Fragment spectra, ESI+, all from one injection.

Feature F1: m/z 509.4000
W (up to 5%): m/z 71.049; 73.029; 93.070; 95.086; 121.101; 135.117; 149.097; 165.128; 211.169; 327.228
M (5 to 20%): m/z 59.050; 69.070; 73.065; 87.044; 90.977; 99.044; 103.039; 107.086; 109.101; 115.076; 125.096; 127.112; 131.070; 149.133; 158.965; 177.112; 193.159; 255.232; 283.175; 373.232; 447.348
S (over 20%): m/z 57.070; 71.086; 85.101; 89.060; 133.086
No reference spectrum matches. No confident formula. Low-mass fragments fit 149.133 C11H17+, 109.101 C8H13+, 107.086 C8H11+, 103.039 C4H7O3+, 89.060 C4H9O2+, 87.044 C4H7O2+, 85.101 C6H13+, 73.065 C4H9O+, 71.086 C5H11+, 69.070 C5H9+, 59.050 C3H7O+, 57.070 C4H9+. Commonly read as 89.060 (polyethylene glycol unit), though other structures fit. Eluted at 4.8 min.

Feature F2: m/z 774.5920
W (up to 5%): m/z 58.074; 59.050 [C3H7O+]; 69.070; 72.089; 90.977; 97.101; 99.117; 107.070; 109.101; 111.117; 113.133; 131.071; 147.065; 157.054; 161.117; 175.096; 226.951; 361.058; 390.190; 510.663
M (5 to 20%): m/z 73.065 [C4H9O+]; 83.086 [C6H11+]; 87.044 [C4H7O2+]; 103.039 [C4H7O3+]; 117.091 [C6H13O2+]; 177.113 [C8H17O4+]; 447.347
S (over 20%): m/z 57.070 [C4H9+]; 71.086 [C5H11+]; 73.029 [C3H5O2+]; 85.101 [C6H13+]; 89.060 [C4H9O2+]; 133.086 [C6H13O3+]
[M+NH4]+ of C39H80O13; a weak lead is CCCCCCCCCCCCCCCOCCOCCOCCOCCOCCOCCOCCOCCOCCOCCOCCOCCO or something close to it. Likely class: Organooxygen compounds. Confidence 0.56. Eluted at 4.8 min.
Candidates for C39H80O13 [M+NH4]+, with the chance of each: CCCCCCCCCCCCCCCOCCOCCOCCOCCOCCOCCOCCOCCOCCOCCOCCOCCO (0.56); other (0.44)

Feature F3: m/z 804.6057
W (up to 5%): m/z 59.050 [C3H7O+]; 69.070; 72.089; 73.029; 83.086; 90.063; 90.977; 97.101; 99.117 [C7H15+]; 103.075; 107.070; 111.117; 127.148; 131.070 [C6H11O3+]; 134.090; 161.117; 178.115; 197.226; 221.139
M (5 to 20%): m/z 73.065 [C4H9O+]; 87.044 [C4H7O2+]; 117.091 [C6H13O2+]; 177.112 [C8H17O4+]; 447.348
S (over 20%): m/z 57.070 [C4H9+]; 71.086 [C5H11+]; 85.101 [C6H13+]; 89.060 [C4H9O2+]; 133.086 [C6H13O3+]
[M+NH4]+ of C40H82O14; a weak lead is CCCCCCCCCCCCCCOCCOCCOCCOCCOCCOCCOCCOCCOCCOCCOCCOCCOCCO or something close to it. Likely class: Organooxygen compounds. Confidence 0.52. Eluted at 4.8 min.
Candidates for C40H82O14 [M+NH4]+, with the chance of each: CCCCCCCCCCCCCCOCCOCCOCCOCCOCCOCCOCCOCCOCCOCCOCCOCCOCCO (0.52); other (0.48)

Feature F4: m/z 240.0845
W (up to 5%): m/z 57.070; 73.029 [C3H5O2+]; 81.070; 85.029; 86.060 [C4H8NO+]; 88.047; 89.060; 95.086; 99.044; 109.101; 125.096; 152.032; 159.084; 164.079; 180.063
M (5 to 20%): m/z 59.050 [C3H7O+]; 105.034 [C7H5O+]; 163.076; 173.101; 240.084 [C9H15NNaO5+ (precursor)]
S (over 20%): m/z 87.044 [C4H7O2+]; 158.081 [C7H12NO3+]; 172.097 [C8H14NO3+]
Ion C9H15NNaO5+, likely [M+Na]+ of C9H15NO5; structure open. This ion alone may not settle the call. Confidence 0.73. Eluted at 4.8 min.

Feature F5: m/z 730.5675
W (up to 5%): m/z 55.055; 58.074; 69.070 [C5H9+]; 81.070; 90.063; 97.101 [C7H13+]; 99.117; 107.070; 111.117; 128.953; 131.071 [C6H11O3+]; 134.089; 161.118; 175.097; 184.074; 205.107; 221.139; 227.128; 259.161; 448.350; 500.043; 588.561; 659.159
M (5 to 20%): m/z 73.065 [C4H9O+]; 83.086 [C6H11+]; 87.044 [C4H7O2+]; 103.039 [C4H7O3+]; 117.091 [C6H13O2+]; 177.112 [C8H17O4+]; 447.347
S (over 20%): m/z 57.070 [C4H9+]; 71.086 [C5H11+]; 73.029 [C3H5O2+]; 85.101 [C6H13+]; 89.060 [C4H9O2+]; 133.086 [C6H13O3+]
[M+NH4]+ of C37H76O12; a weak lead is CCCCCCCCCCCCCCCOCCOCCOCCOCCOCCOCCOCCOCCOCCOCCOCCO or something close to it. Confidence 0.51. Eluted at 4.8 min.
Candidates for C37H76O12 [M+NH4]+, with the chance of each: CCCCCCCCCCCCCCCOCCOCCOCCOCCOCCOCCOCCOCCOCCOCCOCCO (0.51); other (0.49)

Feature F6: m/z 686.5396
W (up to 5%): m/z 58.074; 59.050; 69.070; 72.089; 81.070; 83.086 [C6H11+]; 86.105; 90.063; 97.101 [C7H13+]; 99.117 [C7H15+]; 107.070; 107.085; 111.117; 113.132; 125.133; 127.149; 131.071 [C6H11O3+]; 134.090; 147.066; 161.117; 175.097; 221.139 [C10H21O5+]; 283.175; 449.352
M (5 to 20%): m/z 73.065 [C4H9O+]; 87.044 [C4H7O2+]; 103.039 [C4H7O3+]; 117.091 [C6H13O2+]; 177.112 [C8H17O4+]; 447.349
S (over 20%): m/z 57.070 [C4H9+]; 71.086 [C5H11+]; 73.029 [C3H5O2+]; 85.101 [C6H13+]; 89.060 [C4H9O2+]; 133.086 [C6H13O3+]
[M+NH4]+ of C35H72O11; a weak lead is CCCCCCCCCCCCCCCOCCOCCOCCOCCOCCOCCOCCOCCOCCOCCO or something close to it. Likely class: Organooxygen compounds. Confidence 0.53. Eluted at 4.8 min.
Candidates for C35H72O11 [M+NH4]+, with the chance of each: CCCCCCCCCCCCCCCOCCOCCOCCOCCOCCOCCOCCOCCOCCOCCO (0.40); other (0.60)

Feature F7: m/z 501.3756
W (up to 5%): m/z 59.050 [C3H7O+]; 69.070 [C5H9+]; 73.029 [C3H5O2+]; 79.055 [C6H7+]; 81.070 [C6H9+]; 83.086 [C6H11+]; 85.065 [C5H9O+]; 90.063; 93.070 [C7H9+]; 95.085 [C7H11+]; 97.101 [C7H13+]; 107.086 [C8H11+]; 111.080 [C7H11O+]; 119.085 [C9H11+]; 121.065 [C8H9O+]; 125.096; 125.919; 133.101 [C10H13+]; 137.096 [C9H13O+]; 155.107 [C9H15O2+]; 158.965; 161.017; 162.998; 177.112; 226.953; 363.255; 429.982; 447.347
M (5 to 20%): m/z 57.070 [C4H9+]; 71.086 [C5H11+]; 85.101 [C6H13+]; 87.044 [C4H7O2+]; 90.977; 133.086
S (over 20%): m/z 89.060; 501.378 [C26H54NaO7+ (precursor)]
Ion C26H54NaO7+, likely [M+Na]+ of C26H54O7; structure open. This ion alone may not settle the call. Confidence 0.74. Eluted at 4.9 min.

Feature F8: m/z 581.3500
M (5 to 20%): m/z 79.054 [C6H7+]; 87.044 [C4H7O2+]; 93.070 [C7H9+]; 98.105; 101.060 [C5H9O2+]; 123.117 [C9H15+]; 126.100; 135.081; 140.069; 187.071; 303.868; 307.094 [C12H20O7P+]; 328.376; 390.991; 393.241 [C19H38O6P+]; 447.348
S (over 20%): m/z 57.070 [C4H9+]; 67.055 [C5H7+]; 69.070 [C5H9+]; 71.086 [C5H11+]; 81.070 [C6H9+]; 83.086 [C6H11+]; 85.101 [C6H13+]; 89.060 [C4H9O2+]; 95.086 [C7H11+]; 97.101 [C7H13+]; 107.086 [C8H11+]; 109.101 [C8H13+]; 125.096; 133.086 [C6H13O3+]; 153.091 [C9H13O2+]; 155.011 [C3H8O5P+]; 189.113 [C9H17O4+]; 227.128 [C12H19O4+]; 483.369 [C28H51O6+]; 484.374
Likely the lipid PA 25:1;O2 (C28H53O10P, [M+H]+). Confidence 0.84. Eluted at 4.9 min.

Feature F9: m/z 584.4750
W (up to 5%): m/z 58.074; 59.050 [C3H7O+]; 69.070; 72.089; 73.029; 83.086; 90.063; 97.101; 99.117; 103.075; 107.070; 111.117; 113.133; 127.149; 131.071; 134.089; 141.164; 178.116; 197.226; 221.139; 283.175; 285.279; 327.202; 329.305; 447.347; 567.449
M (5 to 20%): m/z 73.065 [C4H9O+]; 87.044 [C4H7O2+]; 117.091 [C6H13O2+]; 177.112 [C8H17O4+]; 371.228 [C16H35O9+]
S (over 20%): m/z 57.070 [C4H9+]; 71.086 [C5H11+]; 85.101 [C6H13+]; 89.060 [C4H9O2+]; 133.086 [C6H13O3+]
[M+NH4]+ of C30H62O9; a weak lead is CCCCCCCCCCCCCCOCCOCCOCCOCCOCCOCCOCCOCCO or something close to it. Likely class: Organooxygen compounds. Confidence 0.51. Eluted at 4.9 min.
Candidates for C30H62O9 [M+NH4]+, with the chance of each: CCCCCCCCCCCCCCOCCOCCOCCOCCOCCOCCOCCOCCO (0.51); other (0.49)

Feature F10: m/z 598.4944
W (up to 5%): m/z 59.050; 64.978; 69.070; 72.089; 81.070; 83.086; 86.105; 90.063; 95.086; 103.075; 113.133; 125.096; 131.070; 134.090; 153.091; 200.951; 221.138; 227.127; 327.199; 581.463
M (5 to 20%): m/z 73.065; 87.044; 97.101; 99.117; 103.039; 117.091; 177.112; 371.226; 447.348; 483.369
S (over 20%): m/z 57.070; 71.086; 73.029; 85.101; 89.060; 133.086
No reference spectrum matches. No confident formula. Low-mass fragments fit 117.091 C6H13O2+, 103.039 C4H7O3+, 99.117 C7H15+, 97.101 C7H13+, 89.060 C4H9O2+, 87.044 C4H7O2+, 85.101 C6H13+, 73.065 C4H9O+, 73.029 C3H5O2+, 71.086 C5H11+, 57.070 C4H9+. Commonly read as 89.060 (polyethylene glycol unit), though other structures fit. Eluted at 4.9 min.

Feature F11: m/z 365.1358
W (up to 5%): m/z 58.074; 69.070; 72.089; 72.913; 73.029; 78.035; 81.070; 87.044; 90.063; 91.980; 95.086 [C7H11+]; 97.101; 99.081; 99.117; 103.988; 107.070 [C4H11O3+]; 107.107; 111.118; 113.060; 121.102; 158.965; 243.099; 348.319
M (5 to 20%): m/z 90.977; 133.086; 152.100; 347.315
S (over 20%): m/z 57.070 [C4H9+]; 71.086 [C5H11+]; 85.101 [C6H13+]; 89.060; 151.097 [C6H15O4+]; 365.137 [C20H22NaO5+ (precursor)]
Best ion formula, uncertain: C20H22NaO5+. Confidence 0.66. Eluted at 4.9 min.

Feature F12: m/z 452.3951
W (up to 5%): m/z 58.074; 69.070; 72.089; 73.065; 83.086; 86.105; 87.044; 90.063; 97.101; 99.117; 103.075; 107.070; 111.117; 113.133; 117.091; 127.148; 134.089; 141.164; 151.097 [C6H15O4+]; 195.123; 197.226; 221.138; 240.152; 285.277; 436.372; 447.348
M (5 to 20%): m/z 177.112; 435.369 [C24H51O6+]
S (over 20%): m/z 57.070 [C4H9+]; 71.086 [C5H11+]; 85.101 [C6H13+]; 89.060; 133.086; 239.149 [C10H23O6+]
[M+NH4]+ of C24H50O6; a weak lead is CCCCCCCCCCCCCCOCCOCCOCCOCCOCCO or something close to it. Likely class: Organooxygen compounds. Confidence 0.55. Eluted at 4.9 min.
Candidates for C24H50O6 [M+NH4]+, with the chance of each: CCCCCCCCCCCCCCOCCOCCOCCOCCOCCO (0.55); other (0.45)

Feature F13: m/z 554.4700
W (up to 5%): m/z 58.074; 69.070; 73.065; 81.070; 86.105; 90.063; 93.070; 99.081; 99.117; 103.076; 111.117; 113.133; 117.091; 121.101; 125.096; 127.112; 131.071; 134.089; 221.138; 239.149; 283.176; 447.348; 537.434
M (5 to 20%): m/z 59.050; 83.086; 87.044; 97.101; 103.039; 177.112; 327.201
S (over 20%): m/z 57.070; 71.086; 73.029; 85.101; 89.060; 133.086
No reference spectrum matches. No confident formula. Low-mass fragments fit 103.039 C4H7O3+, 97.101 C7H13+, 89.060 C4H9O2+, 87.044 C4H7O2+, 85.101 C6H13+, 83.086 C6H11+, 73.029 C3H5O2+, 71.086 C5H11+, 59.050 C3H7O+, 57.070 C4H9+. Commonly read as 89.060 (polyethylene glycol unit), though other structures fit. Eluted at 4.9 min.

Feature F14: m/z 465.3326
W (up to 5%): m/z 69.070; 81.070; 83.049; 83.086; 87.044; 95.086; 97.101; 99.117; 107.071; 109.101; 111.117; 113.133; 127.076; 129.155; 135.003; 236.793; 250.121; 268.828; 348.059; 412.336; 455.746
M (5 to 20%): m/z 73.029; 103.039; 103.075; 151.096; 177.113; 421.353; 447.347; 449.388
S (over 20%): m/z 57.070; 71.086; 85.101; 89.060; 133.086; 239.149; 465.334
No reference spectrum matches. Tentative formulas, best first: C24H50O6P+, score 0.12. Low-mass fragments fit 103.039 C4H7O3+, 89.060 C4H9O2+, 85.101 C6H13+, 73.029 C3H5O2+, 71.086 C5H11+, 57.070 C4H9+. Commonly read as 89.060 (polyethylene glycol unit), though other structures fit. Eluted at 4.9 min.

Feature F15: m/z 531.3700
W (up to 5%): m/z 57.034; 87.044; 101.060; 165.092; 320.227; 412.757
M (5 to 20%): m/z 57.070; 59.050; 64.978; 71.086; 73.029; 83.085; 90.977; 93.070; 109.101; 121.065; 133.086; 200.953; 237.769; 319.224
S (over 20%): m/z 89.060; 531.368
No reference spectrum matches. No confident formula. Low-mass fragments fit 109.101 C8H13+, 93.070 C7H9+, 89.060 C4H9O2+, 87.044 C4H7O2+, 83.085 C6H11+, 73.029 C3H5O2+, 71.086 C5H11+, 59.050 C3H7O+, 57.070 C4H9+, 57.034 C3H5O+. Commonly read as 89.060 (polyethylene glycol unit), though other structures fit. Eluted at 4.9 min.

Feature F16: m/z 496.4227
W (up to 5%): m/z 69.070; 73.029; 73.065 [C4H9O+]; 83.086; 87.044 [C4H7O2+]; 90.063; 97.101 [C7H13+]; 99.117 [C7H15+]; 101.060; 107.071; 107.086; 111.117; 117.091; 127.148; 134.090; 195.123; 197.227; 221.139; 239.150; 284.179; 285.279; 297.191; 447.347; 448.354; 480.398
M (5 to 20%): m/z 59.050 [C3H7O+]; 103.076 [C5H11O2+]; 147.102 [C7H15O3+]; 177.112; 479.393 [C26H55O7+]
S (over 20%): m/z 57.070 [C4H9+]; 71.086 [C5H11+]; 85.101 [C6H13+]; 89.060; 133.086; 283.175 [C12H27O7+]
[M+NH4]+ of C26H54O7; a weak lead is 3,6,9,12,15,18-Hexaoxadotriacontan-1-ol, CCCCCCCCCCCCCCOCCOCCOCCOCCOCCOCCO or something close to it. Likely class: Organooxygen compounds. Confidence 0.57. Eluted at 4.9 min.
Candidates for C26H54O7 [M+NH4]+, with the chance of each: 3,6,9,12,15,18-Hexaoxadotriacontan-1-ol, CCCCCCCCCCCCCCOCCOCCOCCOCCOCCOCCO (0.57); other (0.43)

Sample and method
Source: Homo sapiens
MS platform: Q Exactive
Study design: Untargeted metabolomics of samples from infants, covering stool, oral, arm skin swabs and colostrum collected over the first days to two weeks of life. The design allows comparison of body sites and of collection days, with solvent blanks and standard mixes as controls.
Run details: extract: ethanol-water (9:1); material: oral cavity swab; time: day 1; method: C18 reverse phase, positive ESI, Q Exactive
